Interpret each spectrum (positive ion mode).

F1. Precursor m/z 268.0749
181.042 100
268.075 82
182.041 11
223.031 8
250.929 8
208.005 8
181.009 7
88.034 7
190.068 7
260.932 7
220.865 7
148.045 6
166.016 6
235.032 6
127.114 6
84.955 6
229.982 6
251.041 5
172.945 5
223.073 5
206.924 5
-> Ion formula probably C11H14N3O3S+. This scan alone may not settle the call. Confidence 0.73. Observed at 1.5 min.
Chance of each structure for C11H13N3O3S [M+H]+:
COc1ccc2nc(SCC(N)C(=O)O)[nH]c2c1: 29%
none of these: 71%

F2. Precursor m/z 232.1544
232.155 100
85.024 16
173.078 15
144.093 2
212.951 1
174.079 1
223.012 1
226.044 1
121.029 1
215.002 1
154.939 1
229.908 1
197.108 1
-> Ion formula C11H22NO4+; adduct and structure open. Likely class: Fatty Acyls. Confidence 1.00. Observed at 1.0 min.

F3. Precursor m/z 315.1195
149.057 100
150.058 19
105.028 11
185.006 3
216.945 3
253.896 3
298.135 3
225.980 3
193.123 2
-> Ion formula probably C16H20NaO5+. This scan alone may not settle the call. Confidence 0.69. Observed at 1.3 min.
Chance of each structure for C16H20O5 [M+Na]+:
2-[2-(2-prop-2-ynoxyethoxy)ethoxy]ethyl benzoate, C#CCOCCOCCOCCOC(=O)c1ccccc1: 24%
none of these: 76%

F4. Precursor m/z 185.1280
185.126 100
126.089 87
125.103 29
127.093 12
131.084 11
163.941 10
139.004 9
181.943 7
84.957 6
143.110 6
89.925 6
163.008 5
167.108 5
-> Ion formula C9H17N2O2+; adduct and structure open. This scan alone may not settle the call. Much of the strong signal is not assigned to this ion. Observed at 1.2 min.

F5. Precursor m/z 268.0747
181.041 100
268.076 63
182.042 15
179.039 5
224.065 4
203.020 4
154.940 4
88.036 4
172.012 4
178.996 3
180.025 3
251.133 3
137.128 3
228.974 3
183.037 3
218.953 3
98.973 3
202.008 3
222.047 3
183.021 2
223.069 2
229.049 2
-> Ion formula probably C11H14N3O3S+. This scan alone may not settle the call. Confidence 0.73. Observed at 1.5 min.
Chance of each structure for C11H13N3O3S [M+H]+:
COc1ccc2nc(SCC(N)C(=O)O)[nH]c2c1: 29%
none of these: 71%

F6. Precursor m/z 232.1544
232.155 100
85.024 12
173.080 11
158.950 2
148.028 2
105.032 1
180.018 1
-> Mass differences fit C3H9N to 173.080. Ion formula C11H22NO4+; adduct and structure open. This scan alone may not settle the call. Observed at 1.0 min.

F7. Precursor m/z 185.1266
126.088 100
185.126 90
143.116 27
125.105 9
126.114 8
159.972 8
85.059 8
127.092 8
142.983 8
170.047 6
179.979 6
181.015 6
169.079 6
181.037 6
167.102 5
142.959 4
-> Mass differences fit C2H2O to 143.116. Ion formula C9H17N2O2+; adduct and structure open. This scan alone may not settle the call. Observed at 1.2 min.

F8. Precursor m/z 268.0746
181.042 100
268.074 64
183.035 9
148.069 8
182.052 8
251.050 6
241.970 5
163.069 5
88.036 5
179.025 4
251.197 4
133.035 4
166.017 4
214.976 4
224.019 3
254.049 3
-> [M+H]+ of C11H13N3O3S; best candidate, uncertain: COc1ccc2nc(SCC(N)C(=O)O)[nH]c2c1. Confidence 0.67. Observed at 1.5 min.
Chance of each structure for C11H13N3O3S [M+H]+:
COc1ccc2nc(SCC(N)C(=O)O)[nH]c2c1: 67%
none of these: 33%

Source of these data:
Organism: Homo sapiens
MS platform: maXis
Material: urine
Clinical group: healthy
Study: DrugMetabolism
